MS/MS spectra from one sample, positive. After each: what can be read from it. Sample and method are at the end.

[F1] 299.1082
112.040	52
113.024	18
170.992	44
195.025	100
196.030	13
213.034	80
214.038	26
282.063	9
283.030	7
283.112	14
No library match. No confident formula. Fragments with one fitting formula: 113.024 C5H5O3+, 112.040 C5H6NO2+. tR 78 s.

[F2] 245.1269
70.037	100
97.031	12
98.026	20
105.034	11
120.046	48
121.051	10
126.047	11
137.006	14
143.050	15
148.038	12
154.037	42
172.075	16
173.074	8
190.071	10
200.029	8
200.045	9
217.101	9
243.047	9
Ion formula probably C14H17N2O2+. This scan alone may not settle the call. Some main peaks are unassigned, so the spectrum may be mixed. tR 79 s.

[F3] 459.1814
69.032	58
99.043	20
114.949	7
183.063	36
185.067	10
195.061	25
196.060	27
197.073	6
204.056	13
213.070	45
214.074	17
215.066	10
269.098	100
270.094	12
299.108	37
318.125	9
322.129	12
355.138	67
Ion C19H32NaO11+, likely [M+Na]+ of C19H32O11; structure open. This scan alone may not settle the call. tR 84 s.
Possible structures for C19H32O11 [M+Na]+ (probability): CC(O)CC(=O)OC(C)CC(=O)OC(C)CC(=O)OC(C)CC(=O)OCC(O)CO, p=0.35; not listed, p=0.65
Fragment ions: 299.108 C12H20NaO7+; 269.098 C11H18NaO6+; 213.070 C17H9+; 195.061 C8H12NaO4+

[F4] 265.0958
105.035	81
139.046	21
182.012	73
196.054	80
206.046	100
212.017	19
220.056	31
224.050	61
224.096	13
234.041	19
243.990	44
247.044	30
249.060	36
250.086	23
Ion formula probably C16H13N2O2+. This scan alone may not settle the call. tR 77 s.

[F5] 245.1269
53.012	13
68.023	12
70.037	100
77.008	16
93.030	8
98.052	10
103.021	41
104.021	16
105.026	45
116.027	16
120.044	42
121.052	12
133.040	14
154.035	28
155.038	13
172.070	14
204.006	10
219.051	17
Ion formula probably C14H17N2O2+. This scan alone may not settle the call. Some main peaks are unassigned, so the spectrum may be mixed. tR 79 s.

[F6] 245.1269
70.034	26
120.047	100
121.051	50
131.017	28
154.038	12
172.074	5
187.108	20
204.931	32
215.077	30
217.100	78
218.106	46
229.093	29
Ion formula probably C14H17N2O2+. This scan alone may not settle the call. tR 79 s.

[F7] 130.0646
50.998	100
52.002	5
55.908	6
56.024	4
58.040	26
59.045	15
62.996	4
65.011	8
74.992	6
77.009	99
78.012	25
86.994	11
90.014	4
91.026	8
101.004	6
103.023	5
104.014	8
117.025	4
The ion is C9H8N+. This scan alone may not settle the call. Some main peaks are unassigned, so the spectrum may be mixed. tR 77 s.

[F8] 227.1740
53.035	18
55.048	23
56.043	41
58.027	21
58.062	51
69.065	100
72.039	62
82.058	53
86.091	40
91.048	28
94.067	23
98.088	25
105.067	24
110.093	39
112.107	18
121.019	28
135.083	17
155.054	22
Ion formula probably C12H23N2O2+. This scan alone may not settle the call. Some main peaks are unassigned, so the spectrum may be mixed. tR 87 s.

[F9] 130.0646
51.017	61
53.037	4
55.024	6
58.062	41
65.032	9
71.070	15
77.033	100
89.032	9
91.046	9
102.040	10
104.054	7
The ion is C9H8N+. This scan alone may not settle the call. Some main peaks are unassigned, so the spectrum may be mixed. tR 87 s.

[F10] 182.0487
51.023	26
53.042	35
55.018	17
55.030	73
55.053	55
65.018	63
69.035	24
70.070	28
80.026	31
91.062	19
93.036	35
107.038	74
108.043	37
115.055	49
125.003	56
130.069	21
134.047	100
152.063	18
[M+H]+ of C6H7N5S; best candidate, uncertain: 6-Methylthioguanine, CSc1nc(N)nc2[nH]cnc12. tR 76 s.
Possible structures for C6H7N5S [M+H]+ (probability): 6-Methylthioguanine, CSc1nc(N)nc2[nH]cnc12, p=0.58; not listed, p=0.42
Fragment ions: 134.047 C5H4N5+ loss of CH4S; 55.030 C2H3N2+

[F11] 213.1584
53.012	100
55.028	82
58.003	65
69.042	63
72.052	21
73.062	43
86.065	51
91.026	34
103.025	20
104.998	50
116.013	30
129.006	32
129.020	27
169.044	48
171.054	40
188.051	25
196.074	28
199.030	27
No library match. Tentative formulas, best first: C11H21N2O2+, score 0.12. Fragments with one fitting formula: 55.028 C2H3N2+, 53.012 C2HN2+. tR 79 s.

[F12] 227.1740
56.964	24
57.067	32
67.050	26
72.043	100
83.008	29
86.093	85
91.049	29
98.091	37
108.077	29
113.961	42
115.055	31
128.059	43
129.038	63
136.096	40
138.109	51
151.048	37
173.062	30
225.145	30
Ion formula probably C12H23N2O2+. This scan alone may not settle the call. Some main peaks are unassigned, so the spectrum may be mixed. tR 89 s.

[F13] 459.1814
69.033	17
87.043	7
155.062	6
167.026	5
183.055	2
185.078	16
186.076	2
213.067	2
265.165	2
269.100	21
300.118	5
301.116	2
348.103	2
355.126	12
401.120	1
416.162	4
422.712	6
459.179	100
Ion C19H32NaO11+, likely [M+Na]+ of C19H32O11; structure open. Likely class: Carboxylic acids and derivatives. This scan alone may not settle the call. tR 86 s.
Possible structures for C19H32O11 [M+Na]+ (probability): CC(O)CC(=O)OC(C)CC(=O)OC(C)CC(=O)OC(C)CC(=O)OCC(O)CO, p=0.35; not listed, p=0.65
Fragment ions: 459.179 C19H32NaO11+ precursor; 355.126 C13H23O11+; 265.165 C12H25O6+; 185.078 C7H14NaO4+; 87.043 C4H7O2+; 69.033 C4H5O+

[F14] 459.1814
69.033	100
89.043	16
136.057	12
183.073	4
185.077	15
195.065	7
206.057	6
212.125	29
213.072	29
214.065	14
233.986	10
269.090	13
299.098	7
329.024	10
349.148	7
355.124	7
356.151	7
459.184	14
Ion C19H32NaO11+, likely [M+Na]+ of C19H32O11; structure open. This scan alone may not settle the call. tR 86 s.
Possible structures for C19H32O11 [M+Na]+ (probability): CC(O)CC(=O)OC(C)CC(=O)OC(C)CC(=O)OC(C)CC(=O)OCC(O)CO, p=0.35; not listed, p=0.65
Fragment ions: 459.184 C19H32NaO11+ precursor; 355.124 C13H23O11+; 299.098 C10H19O10+; 213.072 C8H14NaO5+; 195.065 C10H11O4+; 185.077 C7H14NaO4+; 69.033 C4H5O+

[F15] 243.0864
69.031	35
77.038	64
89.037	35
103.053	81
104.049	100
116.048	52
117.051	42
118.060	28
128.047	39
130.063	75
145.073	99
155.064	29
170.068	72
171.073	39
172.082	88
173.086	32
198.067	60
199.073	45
[M+H]+ of C12H10N4O2; best candidate, uncertain: lumichrome, Cc1cc2nc3[nH]c(=O)[nH]c(=O)c3nc2cc1C. tR 80 s.

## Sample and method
Sample origin: Antarctic bacteria
Acquired on: Agilent QTOF
Preparation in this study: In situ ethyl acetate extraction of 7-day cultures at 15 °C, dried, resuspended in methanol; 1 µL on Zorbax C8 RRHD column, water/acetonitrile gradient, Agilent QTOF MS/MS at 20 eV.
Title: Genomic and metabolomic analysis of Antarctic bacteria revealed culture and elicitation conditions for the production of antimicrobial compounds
